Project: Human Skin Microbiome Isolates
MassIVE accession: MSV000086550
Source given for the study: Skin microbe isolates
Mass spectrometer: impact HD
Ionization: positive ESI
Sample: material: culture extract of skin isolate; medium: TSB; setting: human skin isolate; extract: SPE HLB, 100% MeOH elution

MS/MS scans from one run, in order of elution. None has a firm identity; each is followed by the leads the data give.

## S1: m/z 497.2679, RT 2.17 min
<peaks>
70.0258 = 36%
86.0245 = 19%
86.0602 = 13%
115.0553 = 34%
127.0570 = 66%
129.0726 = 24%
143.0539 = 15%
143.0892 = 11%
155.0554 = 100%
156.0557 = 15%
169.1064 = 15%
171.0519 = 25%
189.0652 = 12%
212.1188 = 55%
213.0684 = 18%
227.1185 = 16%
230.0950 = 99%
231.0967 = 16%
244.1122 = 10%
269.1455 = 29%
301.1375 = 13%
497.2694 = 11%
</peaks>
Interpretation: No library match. No confident formula. Low-mass fragments fit 156.0557 C9H6N3+, 86.0602 C4H8NO+.

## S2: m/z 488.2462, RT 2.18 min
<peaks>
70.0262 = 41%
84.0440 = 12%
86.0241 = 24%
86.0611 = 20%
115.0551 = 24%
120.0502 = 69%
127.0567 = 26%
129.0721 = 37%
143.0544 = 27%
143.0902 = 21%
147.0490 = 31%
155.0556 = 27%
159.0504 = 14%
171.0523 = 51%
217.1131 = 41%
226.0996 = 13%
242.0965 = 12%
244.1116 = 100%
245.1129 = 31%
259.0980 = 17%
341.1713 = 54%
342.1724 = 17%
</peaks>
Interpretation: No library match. No confident formula. Low-mass fragments fit 86.0241 C3H4NO2+, 84.0440 C4H6NO+.

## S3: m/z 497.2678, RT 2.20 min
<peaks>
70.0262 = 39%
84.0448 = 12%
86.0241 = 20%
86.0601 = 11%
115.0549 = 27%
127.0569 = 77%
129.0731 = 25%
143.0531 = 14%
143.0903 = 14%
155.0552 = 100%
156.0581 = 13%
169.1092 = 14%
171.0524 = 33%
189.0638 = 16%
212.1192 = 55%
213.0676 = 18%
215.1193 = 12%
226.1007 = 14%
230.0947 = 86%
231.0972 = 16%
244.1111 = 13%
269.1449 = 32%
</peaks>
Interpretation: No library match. No confident formula. Low-mass fragments fit 86.0601 C4H8NO+, 86.0241 C3H4NO2+, 84.0448 C4H6NO+.

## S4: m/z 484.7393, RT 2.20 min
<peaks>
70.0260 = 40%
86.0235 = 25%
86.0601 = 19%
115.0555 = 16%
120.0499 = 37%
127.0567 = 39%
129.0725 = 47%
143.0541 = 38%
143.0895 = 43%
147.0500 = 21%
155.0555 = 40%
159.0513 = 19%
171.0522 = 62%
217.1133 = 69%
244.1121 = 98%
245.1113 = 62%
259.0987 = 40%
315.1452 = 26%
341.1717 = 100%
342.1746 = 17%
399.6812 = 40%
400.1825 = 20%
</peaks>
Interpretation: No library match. No confident formula. Low-mass fragments fit 86.0601 C4H8NO+, 86.0235 C3H4NO2+.

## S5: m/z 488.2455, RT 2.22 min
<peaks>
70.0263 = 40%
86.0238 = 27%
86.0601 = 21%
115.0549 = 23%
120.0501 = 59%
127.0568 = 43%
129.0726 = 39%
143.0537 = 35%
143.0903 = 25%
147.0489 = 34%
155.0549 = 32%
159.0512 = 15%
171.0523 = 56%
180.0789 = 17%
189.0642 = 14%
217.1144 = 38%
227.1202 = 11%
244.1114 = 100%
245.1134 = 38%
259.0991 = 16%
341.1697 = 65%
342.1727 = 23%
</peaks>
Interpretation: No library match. No confident formula. Low-mass fragments fit 86.0601 C4H8NO+, 86.0238 C3H4NO2+.

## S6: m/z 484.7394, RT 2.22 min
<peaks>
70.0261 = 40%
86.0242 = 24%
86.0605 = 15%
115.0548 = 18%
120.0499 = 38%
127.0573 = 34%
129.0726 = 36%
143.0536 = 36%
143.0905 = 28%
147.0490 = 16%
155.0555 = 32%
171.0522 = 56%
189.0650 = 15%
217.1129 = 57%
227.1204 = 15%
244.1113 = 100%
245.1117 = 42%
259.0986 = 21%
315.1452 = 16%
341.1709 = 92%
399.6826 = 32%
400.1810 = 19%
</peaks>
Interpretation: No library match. No confident formula. Low-mass fragments fit 86.0605 C4H8NO+, 86.0242 C3H4NO2+.

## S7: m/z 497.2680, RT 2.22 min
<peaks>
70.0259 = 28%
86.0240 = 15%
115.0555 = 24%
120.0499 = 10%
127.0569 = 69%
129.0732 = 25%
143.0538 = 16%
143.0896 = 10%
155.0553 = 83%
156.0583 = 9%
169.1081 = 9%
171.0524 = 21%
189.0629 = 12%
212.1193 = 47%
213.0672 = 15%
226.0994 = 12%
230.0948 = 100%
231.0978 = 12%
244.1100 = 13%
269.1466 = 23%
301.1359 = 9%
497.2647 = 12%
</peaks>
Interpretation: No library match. No confident formula. Low-mass fragments fit 169.1081 C7H13N4O+, 86.0240 C3H4NO2+.

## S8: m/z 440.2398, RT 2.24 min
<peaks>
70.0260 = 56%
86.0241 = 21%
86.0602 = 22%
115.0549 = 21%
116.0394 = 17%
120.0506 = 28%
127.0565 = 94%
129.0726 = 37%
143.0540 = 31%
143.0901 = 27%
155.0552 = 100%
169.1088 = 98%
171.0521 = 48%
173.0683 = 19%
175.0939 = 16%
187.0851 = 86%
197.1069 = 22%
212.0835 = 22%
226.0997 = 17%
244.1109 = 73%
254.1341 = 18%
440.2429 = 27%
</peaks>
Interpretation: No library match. No confident formula. Low-mass fragments fit 169.1088 C7H13N4O+, 86.0602 C4H8NO+, 86.0241 C3H4NO2+.

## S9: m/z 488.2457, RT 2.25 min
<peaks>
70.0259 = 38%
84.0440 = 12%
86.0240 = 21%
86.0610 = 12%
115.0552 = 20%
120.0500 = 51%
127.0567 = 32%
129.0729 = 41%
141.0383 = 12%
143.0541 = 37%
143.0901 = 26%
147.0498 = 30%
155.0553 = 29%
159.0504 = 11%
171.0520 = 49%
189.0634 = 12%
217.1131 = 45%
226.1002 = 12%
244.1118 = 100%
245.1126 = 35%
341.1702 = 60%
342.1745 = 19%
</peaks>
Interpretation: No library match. No confident formula. Low-mass fragments fit 86.0240 C3H4NO2+, 84.0440 C4H6NO+.

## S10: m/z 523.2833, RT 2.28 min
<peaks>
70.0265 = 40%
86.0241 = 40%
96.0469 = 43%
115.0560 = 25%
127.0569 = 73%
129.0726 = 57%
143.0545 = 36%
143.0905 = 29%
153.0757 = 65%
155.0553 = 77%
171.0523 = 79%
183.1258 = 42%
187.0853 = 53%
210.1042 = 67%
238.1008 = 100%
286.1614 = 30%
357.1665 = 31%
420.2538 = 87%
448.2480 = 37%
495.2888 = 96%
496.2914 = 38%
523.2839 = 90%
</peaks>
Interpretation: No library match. No confident formula. Low-mass fragments fit 153.0757 C5H13O5+, 86.0241 C3H4NO2+.

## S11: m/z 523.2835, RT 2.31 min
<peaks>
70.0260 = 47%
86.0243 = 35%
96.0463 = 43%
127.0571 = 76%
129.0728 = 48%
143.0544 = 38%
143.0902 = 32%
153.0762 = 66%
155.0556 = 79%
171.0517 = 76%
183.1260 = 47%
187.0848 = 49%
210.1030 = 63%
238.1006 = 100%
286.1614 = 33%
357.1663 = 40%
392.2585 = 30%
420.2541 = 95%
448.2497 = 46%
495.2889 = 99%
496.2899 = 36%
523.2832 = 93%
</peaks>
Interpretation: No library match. No confident formula. Neutral losses: CO to 495.2889, C2H5NO2 to 448.2497. Low-mass fragments fit 153.0762 C5H13O5+.

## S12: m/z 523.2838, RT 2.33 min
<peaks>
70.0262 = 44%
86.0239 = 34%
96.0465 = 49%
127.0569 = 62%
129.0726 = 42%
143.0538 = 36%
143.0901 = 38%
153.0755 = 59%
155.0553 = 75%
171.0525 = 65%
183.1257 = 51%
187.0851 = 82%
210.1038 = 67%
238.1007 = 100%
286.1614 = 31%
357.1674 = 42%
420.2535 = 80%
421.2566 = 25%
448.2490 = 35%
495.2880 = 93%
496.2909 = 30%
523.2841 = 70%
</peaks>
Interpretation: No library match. No confident formula. Neutral losses: CO to 495.2880. Low-mass fragments fit 86.0239 C3H4NO2+.

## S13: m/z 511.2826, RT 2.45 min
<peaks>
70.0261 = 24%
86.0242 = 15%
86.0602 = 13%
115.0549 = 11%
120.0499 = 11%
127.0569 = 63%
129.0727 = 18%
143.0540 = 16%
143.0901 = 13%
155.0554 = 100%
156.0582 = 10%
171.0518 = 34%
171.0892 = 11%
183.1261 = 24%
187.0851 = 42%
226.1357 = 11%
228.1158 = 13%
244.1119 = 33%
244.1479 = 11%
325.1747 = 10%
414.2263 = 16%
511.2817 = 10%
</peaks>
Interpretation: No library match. No confident formula. Low-mass fragments fit 86.0602 C4H8NO+.

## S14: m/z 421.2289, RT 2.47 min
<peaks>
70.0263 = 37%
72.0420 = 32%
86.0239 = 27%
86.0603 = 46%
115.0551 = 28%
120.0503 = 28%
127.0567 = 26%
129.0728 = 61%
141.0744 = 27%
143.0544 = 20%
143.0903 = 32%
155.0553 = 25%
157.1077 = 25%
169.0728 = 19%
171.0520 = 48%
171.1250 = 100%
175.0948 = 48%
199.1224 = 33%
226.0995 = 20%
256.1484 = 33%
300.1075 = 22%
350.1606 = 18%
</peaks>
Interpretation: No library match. No confident formula. Low-mass fragments fit 86.0603 C4H8NO+, 86.0239 C3H4NO2+.

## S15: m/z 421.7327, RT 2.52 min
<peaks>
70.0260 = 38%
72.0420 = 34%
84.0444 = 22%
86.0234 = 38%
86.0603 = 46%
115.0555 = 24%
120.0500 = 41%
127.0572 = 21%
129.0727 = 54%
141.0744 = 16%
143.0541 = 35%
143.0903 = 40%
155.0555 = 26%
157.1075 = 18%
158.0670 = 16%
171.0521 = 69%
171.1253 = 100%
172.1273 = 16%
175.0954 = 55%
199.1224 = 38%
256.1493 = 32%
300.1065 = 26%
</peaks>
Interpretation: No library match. No confident formula. Low-mass fragments fit 86.0603 C4H8NO+, 86.0234 C3H4NO2+, 84.0444 C4H6NO+.

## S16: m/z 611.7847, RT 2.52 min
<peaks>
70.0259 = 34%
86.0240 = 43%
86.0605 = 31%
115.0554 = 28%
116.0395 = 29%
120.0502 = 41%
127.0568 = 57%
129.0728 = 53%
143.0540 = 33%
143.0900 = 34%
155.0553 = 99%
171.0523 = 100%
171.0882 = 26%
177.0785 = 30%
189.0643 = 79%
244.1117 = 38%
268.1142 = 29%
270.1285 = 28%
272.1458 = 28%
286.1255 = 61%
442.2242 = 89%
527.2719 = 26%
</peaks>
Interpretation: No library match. No confident formula. Low-mass fragments fit 86.0605 C4H8NO+, 86.0240 C3H4NO2+.

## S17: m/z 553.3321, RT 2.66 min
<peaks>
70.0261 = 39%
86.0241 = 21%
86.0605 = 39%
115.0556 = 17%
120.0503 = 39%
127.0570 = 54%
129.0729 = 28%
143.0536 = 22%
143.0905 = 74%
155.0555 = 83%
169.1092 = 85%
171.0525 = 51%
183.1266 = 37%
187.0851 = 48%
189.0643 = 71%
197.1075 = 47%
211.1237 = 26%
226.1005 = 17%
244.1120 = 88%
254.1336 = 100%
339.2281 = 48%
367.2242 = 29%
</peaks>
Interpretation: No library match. No confident formula. Low-mass fragments fit 86.0605 C4H8NO+, 86.0241 C3H4NO2+.

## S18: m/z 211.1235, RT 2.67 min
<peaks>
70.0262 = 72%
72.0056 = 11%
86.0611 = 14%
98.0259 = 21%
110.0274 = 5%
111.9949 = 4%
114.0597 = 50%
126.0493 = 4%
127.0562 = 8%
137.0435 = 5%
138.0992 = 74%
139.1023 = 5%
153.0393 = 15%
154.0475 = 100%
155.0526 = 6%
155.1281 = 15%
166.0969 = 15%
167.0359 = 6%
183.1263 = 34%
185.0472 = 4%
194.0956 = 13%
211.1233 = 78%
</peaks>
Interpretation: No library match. No confident formula. Neutral losses: NH3 to 194.0956.

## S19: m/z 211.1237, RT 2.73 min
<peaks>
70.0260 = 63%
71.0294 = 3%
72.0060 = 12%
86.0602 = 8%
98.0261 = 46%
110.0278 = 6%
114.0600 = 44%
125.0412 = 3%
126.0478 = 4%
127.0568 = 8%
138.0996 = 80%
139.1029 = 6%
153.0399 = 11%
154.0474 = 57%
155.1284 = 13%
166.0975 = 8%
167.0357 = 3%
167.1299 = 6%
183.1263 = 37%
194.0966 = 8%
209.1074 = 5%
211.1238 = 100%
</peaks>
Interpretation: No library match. No confident formula. Neutral losses: NH3 to 194.0966.

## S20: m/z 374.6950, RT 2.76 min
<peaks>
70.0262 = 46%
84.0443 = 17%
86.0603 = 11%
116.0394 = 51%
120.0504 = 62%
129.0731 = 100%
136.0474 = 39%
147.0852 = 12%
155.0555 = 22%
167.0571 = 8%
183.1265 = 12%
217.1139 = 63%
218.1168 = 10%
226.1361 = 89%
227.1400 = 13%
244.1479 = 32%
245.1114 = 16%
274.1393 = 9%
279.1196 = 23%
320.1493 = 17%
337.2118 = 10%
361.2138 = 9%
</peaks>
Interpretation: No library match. No confident formula. Low-mass fragments fit 86.0603 C4H8NO+, 84.0443 C4H6NO+.

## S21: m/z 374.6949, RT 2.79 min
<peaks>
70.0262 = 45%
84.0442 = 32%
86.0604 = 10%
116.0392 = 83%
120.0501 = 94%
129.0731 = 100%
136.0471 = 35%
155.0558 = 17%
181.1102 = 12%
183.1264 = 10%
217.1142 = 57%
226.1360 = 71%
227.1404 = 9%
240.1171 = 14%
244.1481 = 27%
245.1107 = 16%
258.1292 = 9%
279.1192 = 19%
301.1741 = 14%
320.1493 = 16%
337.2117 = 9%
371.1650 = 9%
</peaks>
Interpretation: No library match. No confident formula. Low-mass fragments fit 86.0604 C4H8NO+, 84.0442 C4H6NO+.

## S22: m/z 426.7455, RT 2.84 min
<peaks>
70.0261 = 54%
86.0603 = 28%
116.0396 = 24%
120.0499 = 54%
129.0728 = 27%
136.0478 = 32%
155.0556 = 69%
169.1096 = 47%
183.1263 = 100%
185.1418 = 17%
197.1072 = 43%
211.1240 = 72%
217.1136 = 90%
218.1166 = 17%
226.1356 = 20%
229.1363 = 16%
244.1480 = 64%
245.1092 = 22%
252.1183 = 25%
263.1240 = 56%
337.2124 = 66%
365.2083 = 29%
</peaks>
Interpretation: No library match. No confident formula. Low-mass fragments fit 86.0603 C4H8NO+.
